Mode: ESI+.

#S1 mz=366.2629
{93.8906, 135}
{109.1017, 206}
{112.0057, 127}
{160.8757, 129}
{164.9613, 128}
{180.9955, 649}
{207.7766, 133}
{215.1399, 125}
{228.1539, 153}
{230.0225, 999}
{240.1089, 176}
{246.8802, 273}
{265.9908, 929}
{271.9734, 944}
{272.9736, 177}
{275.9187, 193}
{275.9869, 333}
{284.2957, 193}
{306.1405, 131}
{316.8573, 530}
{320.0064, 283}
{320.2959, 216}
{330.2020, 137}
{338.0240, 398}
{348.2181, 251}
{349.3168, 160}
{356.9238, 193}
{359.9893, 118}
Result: Best ion formula, uncertain: C21H36NO4+. A better scan would help confirm this. Elutes at 31.7 min.

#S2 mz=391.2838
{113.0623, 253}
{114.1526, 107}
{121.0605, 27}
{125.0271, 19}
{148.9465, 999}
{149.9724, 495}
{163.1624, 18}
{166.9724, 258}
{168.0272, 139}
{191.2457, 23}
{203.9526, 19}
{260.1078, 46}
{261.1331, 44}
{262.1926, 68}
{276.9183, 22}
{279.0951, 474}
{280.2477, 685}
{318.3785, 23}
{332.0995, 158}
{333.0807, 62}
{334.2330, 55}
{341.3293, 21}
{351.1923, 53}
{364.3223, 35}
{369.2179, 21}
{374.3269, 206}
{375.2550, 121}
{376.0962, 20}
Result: Best ion formula, uncertain: C24H39O4+. Some main peaks are unassigned, so the spectrum may be mixed. Elutes at 31.6 min.

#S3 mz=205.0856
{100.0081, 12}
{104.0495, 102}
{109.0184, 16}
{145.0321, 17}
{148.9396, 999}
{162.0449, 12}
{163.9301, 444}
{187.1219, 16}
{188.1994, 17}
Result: Best ion formula, uncertain: C12H13O3+. A better scan would help confirm this. Some main peaks are unassigned, so the spectrum may be mixed. Elutes at 31.7 min.

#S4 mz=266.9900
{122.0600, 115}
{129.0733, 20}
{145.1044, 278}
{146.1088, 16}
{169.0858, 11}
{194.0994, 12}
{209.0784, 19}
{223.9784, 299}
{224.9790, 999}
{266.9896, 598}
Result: Reads as inorganic or metal-containing ion. Elutes at 31.4 min.

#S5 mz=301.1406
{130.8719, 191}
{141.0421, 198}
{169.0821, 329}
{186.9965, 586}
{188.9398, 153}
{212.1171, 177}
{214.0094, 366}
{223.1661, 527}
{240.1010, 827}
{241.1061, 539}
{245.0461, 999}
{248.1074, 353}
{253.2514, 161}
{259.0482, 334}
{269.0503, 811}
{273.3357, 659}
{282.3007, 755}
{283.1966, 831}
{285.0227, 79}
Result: Best ion formula, uncertain: C16H22NaO4+. A better scan would help confirm this. Some main peaks are unassigned, so the spectrum may be mixed. Elutes at 31.8 min.

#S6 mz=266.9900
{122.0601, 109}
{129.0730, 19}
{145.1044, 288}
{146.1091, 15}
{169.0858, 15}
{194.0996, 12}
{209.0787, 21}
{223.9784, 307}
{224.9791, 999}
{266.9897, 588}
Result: Reads as inorganic or metal-containing ion. Elutes at 31.5 min.

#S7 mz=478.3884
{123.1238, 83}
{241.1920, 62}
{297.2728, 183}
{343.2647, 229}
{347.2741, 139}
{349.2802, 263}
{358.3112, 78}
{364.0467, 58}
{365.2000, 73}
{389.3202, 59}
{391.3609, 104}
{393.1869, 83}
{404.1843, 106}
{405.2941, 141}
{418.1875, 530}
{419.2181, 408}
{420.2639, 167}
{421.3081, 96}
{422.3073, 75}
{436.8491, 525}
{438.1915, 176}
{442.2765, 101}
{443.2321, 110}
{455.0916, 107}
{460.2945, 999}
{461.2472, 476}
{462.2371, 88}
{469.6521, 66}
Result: Best ion formula, uncertain: C29H52NO4+. Some main peaks are unassigned, so the spectrum may be mixed. Elutes at 31.7 min.

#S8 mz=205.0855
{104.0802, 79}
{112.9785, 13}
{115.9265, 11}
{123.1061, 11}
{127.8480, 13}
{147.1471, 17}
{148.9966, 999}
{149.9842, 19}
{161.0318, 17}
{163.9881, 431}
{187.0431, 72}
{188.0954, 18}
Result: Best ion formula, uncertain: C12H13O3+. A better scan would help confirm this. Some main peaks are unassigned, so the spectrum may be mixed. Elutes at 31.3 min.

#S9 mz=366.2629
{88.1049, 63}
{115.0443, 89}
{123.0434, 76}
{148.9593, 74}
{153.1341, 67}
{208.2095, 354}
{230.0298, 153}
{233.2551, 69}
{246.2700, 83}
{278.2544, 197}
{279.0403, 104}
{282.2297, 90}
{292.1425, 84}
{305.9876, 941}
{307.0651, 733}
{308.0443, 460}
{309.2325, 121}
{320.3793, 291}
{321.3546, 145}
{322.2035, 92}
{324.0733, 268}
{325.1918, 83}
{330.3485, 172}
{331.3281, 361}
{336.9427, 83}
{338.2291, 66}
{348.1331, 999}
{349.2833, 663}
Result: Best ion formula, uncertain: C21H36NO4+. A better scan would help confirm this. Some main peaks are unassigned, so the spectrum may be mixed. Elutes at 31.7 min.

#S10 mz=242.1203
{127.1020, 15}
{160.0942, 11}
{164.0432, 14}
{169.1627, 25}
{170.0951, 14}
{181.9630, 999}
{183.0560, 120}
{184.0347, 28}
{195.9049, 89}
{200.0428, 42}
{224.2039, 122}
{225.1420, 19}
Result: Best ion formula, uncertain: C12H20NO2S+. A better scan would help confirm this. Some main peaks are unassigned, so the spectrum may be mixed. Elutes at 31.6 min.

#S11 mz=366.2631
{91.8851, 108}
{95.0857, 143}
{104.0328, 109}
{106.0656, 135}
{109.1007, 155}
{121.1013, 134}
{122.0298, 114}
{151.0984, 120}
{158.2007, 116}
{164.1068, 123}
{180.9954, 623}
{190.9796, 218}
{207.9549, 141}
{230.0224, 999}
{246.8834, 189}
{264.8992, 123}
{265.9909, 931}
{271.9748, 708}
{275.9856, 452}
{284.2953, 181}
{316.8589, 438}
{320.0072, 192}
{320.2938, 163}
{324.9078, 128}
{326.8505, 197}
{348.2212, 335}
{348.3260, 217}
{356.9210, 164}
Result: Best ion formula, uncertain: C21H36NO4+. A better scan would help confirm this. Elutes at 31.2 min.

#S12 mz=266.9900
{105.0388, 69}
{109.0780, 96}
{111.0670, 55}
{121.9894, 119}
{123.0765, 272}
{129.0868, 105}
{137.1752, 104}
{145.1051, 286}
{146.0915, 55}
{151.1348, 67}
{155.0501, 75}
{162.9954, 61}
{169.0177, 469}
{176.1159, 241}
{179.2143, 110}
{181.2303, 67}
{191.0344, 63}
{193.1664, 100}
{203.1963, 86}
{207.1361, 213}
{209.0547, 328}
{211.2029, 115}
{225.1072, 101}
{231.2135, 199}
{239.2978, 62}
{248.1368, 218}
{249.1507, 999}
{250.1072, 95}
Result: Reads as inorganic or metal-containing ion. A better scan would help confirm this. Elutes at 31.6 min.

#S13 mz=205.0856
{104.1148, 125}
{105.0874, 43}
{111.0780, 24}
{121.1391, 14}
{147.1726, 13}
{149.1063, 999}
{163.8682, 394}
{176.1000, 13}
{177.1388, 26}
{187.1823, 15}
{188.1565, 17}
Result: Best ion formula, uncertain: C12H13O3+. A better scan would help confirm this. Some main peaks are unassigned, so the spectrum may be mixed. Elutes at 31.5 min.

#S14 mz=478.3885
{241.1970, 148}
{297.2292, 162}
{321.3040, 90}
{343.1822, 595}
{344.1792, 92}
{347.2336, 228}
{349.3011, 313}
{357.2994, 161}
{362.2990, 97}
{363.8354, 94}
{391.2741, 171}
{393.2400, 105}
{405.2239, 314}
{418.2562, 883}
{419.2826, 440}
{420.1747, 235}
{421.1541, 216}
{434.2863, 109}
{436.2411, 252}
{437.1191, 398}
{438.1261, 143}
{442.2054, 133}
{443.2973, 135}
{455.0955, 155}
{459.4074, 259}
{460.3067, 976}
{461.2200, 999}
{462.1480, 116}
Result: Best ion formula, uncertain: C29H52NO4+. A better scan would help confirm this. Some main peaks are unassigned, so the spectrum may be mixed. Elutes at 31.3 min.

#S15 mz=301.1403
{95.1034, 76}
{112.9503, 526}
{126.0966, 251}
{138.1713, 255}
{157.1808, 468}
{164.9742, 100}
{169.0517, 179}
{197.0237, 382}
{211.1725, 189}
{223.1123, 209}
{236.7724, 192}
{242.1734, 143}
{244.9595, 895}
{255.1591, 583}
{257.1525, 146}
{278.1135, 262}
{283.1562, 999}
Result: Best ion formula, uncertain: C16H22NaO4+. A better scan would help confirm this. Some main peaks are unassigned, so the spectrum may be mixed. Elutes at 31.4 min.

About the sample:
Instrument: LTQ Velos ETD
This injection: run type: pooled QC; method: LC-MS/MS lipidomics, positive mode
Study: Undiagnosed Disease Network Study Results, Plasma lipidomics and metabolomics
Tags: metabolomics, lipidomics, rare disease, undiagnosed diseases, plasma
